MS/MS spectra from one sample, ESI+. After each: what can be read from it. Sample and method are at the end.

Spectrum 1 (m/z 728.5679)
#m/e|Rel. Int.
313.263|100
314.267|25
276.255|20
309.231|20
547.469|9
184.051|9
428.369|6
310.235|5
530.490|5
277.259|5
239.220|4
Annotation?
Tentative composition C41H78NO9+. Eluted at 557 s.

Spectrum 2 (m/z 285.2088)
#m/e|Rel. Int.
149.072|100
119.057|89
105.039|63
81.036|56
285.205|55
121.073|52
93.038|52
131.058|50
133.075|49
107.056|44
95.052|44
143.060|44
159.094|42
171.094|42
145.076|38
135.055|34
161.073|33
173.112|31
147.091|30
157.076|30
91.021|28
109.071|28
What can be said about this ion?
Not annotated. Eluted at 566 s.

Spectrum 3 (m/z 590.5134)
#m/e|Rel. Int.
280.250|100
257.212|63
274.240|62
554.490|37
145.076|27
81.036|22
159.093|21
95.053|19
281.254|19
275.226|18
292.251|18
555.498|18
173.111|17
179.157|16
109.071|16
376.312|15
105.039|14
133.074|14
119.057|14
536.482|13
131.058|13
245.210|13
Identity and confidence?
Mass differences fit 2 H2O to 554.490, 3 H2O to 536.482. Eluted at 603 s.

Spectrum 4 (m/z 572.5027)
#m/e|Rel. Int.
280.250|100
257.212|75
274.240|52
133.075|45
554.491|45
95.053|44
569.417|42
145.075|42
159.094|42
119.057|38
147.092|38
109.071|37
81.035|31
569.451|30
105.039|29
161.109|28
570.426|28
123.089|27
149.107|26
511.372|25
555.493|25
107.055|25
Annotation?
Mass differences fit H2O to 554.491. Fragments with one fitting formula: 149.107 C9H13N2+. Eluted at 604 s.

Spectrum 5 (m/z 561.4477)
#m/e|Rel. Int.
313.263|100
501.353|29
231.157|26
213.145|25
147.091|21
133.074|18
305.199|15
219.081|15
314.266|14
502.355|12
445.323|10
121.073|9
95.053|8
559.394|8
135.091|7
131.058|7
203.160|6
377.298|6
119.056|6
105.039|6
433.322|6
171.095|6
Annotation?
Unassigned. Eluted at 554 s.

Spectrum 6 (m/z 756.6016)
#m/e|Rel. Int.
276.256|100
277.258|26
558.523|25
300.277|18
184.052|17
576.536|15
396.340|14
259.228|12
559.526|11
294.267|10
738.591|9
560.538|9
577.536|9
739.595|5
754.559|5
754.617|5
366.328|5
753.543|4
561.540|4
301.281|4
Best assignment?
Tentative composition C43H82NO9+. A better scan would help confirm this. Eluted at 594 s.

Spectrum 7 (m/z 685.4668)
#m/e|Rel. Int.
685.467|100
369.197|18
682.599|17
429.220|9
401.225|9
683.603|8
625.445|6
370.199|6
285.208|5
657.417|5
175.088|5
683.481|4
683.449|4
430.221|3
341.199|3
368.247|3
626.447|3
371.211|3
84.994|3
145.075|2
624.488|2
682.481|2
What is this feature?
Mass differences fit C2H4O2 to 625.445. Eluted at 556 s.

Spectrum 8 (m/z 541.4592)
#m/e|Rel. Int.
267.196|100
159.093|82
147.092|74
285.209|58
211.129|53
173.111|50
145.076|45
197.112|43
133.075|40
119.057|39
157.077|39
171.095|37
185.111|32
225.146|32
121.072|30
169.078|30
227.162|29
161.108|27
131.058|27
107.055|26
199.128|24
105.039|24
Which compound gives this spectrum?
Fragments with one fitting formula: 161.108 C10H13N2+. Eluted at 588 s.

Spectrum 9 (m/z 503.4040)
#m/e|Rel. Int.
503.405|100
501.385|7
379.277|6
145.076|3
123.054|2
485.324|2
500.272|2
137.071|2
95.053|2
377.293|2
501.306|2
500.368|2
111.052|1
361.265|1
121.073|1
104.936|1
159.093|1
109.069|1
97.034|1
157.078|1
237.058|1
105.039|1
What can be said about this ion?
Fragments with one fitting formula: 137.071 C7H9N2O+. Eluted at 573 s.

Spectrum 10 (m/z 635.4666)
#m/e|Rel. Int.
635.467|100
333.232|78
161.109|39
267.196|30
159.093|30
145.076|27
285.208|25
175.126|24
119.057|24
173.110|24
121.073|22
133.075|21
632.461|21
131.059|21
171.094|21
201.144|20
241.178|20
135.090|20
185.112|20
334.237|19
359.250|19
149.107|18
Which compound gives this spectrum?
Fragments with one fitting formula: 149.107 C9H13N2+. Eluted at 535 s.

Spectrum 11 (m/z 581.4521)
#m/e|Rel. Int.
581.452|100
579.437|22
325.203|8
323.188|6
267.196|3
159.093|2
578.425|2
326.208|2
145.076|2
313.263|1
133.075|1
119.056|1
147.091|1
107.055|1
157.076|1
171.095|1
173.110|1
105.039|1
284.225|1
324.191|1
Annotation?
No annotation. Eluted at 592 s.

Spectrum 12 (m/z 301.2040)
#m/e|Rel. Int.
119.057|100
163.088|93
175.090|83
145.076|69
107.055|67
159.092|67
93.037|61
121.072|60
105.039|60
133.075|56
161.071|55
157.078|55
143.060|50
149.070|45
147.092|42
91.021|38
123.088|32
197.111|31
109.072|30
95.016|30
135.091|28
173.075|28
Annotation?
Not annotated. Eluted at 551 s.

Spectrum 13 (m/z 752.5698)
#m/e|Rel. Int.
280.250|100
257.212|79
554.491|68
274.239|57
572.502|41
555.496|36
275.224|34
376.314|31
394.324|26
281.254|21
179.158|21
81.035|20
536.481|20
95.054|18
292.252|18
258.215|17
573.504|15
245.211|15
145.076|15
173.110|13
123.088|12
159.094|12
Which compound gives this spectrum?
Unknown. Eluted at 562 s.

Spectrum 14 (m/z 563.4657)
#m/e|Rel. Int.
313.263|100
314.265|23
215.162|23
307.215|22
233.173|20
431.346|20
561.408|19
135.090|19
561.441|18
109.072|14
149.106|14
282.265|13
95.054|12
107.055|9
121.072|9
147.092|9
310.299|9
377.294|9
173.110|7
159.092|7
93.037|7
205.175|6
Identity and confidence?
Unassigned. Eluted at 576 s.

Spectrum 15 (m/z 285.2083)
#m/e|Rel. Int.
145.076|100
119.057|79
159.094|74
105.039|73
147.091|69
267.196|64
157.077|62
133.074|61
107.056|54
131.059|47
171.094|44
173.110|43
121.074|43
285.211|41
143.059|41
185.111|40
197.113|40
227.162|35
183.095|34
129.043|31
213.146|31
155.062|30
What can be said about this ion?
Not annotated. Eluted at 595 s.

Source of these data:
Organism or sample type: Sarcophyton glaucum
Instrument: maXis
Sample: genotype: clade D; material: soft coral tissue, dried; method: C18 reverse phase, ESI positive, maXis; extract: dichloromethane-methanol (1:1); latitude and longitude as deposited: 7.27 N, 134.53 E
Project: Sarcophyton coral samples from Palau
Keywords: coral
